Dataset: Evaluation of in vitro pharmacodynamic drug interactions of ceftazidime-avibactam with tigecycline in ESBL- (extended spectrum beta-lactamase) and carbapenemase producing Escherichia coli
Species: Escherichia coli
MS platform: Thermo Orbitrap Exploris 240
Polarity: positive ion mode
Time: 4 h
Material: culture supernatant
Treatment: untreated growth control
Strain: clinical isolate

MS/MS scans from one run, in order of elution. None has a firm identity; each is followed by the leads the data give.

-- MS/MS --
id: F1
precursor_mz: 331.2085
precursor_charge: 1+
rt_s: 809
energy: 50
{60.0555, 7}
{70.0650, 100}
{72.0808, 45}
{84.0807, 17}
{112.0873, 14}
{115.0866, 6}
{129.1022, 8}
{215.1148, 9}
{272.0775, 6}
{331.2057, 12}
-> Tentatively Arg-Val-Gly, CC(C)C(NC(=O)C(N)CCCN=C(N)N)C(=O)NCC(=O)O or a related isomer (C13H26N6O4, [M+H]+). Likely class: Carboxylic acids and derivatives. (p = 0.51).
Peak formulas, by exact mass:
- 70.0650 C4H8N+
- 72.0808 C4H10N+
- 84.0807 C5H10N+
- 112.0873 C5H10N3+
- 115.0866 C5H11N2O+
- 129.1022 C6H13N2O+
- 331.2057 C13H27N6O4+ precursor
Chance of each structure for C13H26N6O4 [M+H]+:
- 27% Arg-Val-Gly, CC(C)C(NC(=O)C(N)CCCN=C(N)N)C(=O)NCC(=O)O
- 73% other

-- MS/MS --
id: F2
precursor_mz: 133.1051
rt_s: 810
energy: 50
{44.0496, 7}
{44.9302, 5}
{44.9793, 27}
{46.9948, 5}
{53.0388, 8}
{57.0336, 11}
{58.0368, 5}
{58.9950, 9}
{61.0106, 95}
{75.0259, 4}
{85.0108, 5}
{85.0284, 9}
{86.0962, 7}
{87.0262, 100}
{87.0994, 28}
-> Composition C6H14NO2+; not identified further. The selected precursor is its M+1 isotope peak. The spectrum may be mixed.

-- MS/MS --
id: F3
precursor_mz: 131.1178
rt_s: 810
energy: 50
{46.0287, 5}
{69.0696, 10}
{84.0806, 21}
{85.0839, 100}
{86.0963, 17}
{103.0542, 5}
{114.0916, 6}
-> Composition C6H15N2O+; not identified further. Much of the strong signal is not assigned to this ion. The spectrum may be mixed.

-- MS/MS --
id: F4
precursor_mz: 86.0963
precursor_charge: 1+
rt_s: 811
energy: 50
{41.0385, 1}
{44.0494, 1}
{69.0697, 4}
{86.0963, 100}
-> C5H12N+; most likely C5H11N as [M+H]+. No structure assigned. (p = 0.76).
Peak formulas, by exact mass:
- 41.0385 C3H5+ (loss of C2H7N)
- 44.0494 C2H6N+ (loss of C3H6)
- 69.0697 C5H9+ (loss of NH3)
- 86.0963 C5H12N+ precursor
Chance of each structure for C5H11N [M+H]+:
- 34% Piperidine, C1CCNCC1
- 66% other

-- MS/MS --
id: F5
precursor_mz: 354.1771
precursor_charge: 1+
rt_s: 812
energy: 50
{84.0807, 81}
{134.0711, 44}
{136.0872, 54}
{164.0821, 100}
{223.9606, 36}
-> C15H24N5O5+; most likely C15H23N5O5 as [M+H]+. No structure assigned. A better scan would help confirm this. (p = 0.71).
Peak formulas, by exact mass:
- 84.0807 C5H10N+
- 134.0711 C7H8N3+
- 136.0872 C7H10N3+
- 164.0821 C8H10N3O+

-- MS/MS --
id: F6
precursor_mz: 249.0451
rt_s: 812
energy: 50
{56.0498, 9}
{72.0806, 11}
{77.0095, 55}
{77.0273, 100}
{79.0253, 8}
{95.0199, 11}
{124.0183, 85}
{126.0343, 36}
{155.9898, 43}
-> Low-mass fragments fit 56.0498 C3H6N+. No formula scored well. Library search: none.

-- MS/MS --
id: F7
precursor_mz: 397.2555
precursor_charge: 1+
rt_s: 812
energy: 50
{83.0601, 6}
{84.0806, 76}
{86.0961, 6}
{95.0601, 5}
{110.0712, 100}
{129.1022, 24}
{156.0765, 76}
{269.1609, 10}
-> Tentatively CC(C)CC(NC(=O)C(Cc1cnc[nH]1)NC(=O)C(N)CCCCN)C(=O)O or a related isomer (C18H32N6O4, [M+H]+). Likely class: Polypeptides. (p = 0.53).
Peak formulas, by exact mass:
- 83.0601 C4H7N2+
- 84.0806 C5H10N+
- 86.0961 C5H12N+
- 95.0601 C5H7N2+
- 110.0712 C5H8N3+
- 129.1022 C6H13N2O+
- 156.0765 C6H10N3O2+
- 269.1609 C12H21N4O3+

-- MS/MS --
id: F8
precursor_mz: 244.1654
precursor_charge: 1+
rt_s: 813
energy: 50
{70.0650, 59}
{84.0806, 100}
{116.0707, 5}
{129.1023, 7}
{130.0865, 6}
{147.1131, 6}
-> Tentatively Lysylproline, NCCCCC(N)C(=O)N1CCCC1C(=O)O or a related isomer (C11H21N3O3, [M+H]+). Likely class: Carboxylic acids and derivatives. (p = 0.50).
Peak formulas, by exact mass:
- 70.0650 C4H8N+
- 84.0806 C5H10N+
- 116.0707 C5H10NO2+
- 129.1023 C6H13N2O+
- 130.0865 C6H12NO2+
- 147.1131 C6H15N2O2+ (loss of C5H7NO)
Chance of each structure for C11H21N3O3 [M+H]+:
- 17% Lysylproline, NCCCCC(N)C(=O)N1CCCC1C(=O)O
- 14% prolyllysine, NCCCCC(NC(=O)C1CCCN1)C(=O)O
- 69% other
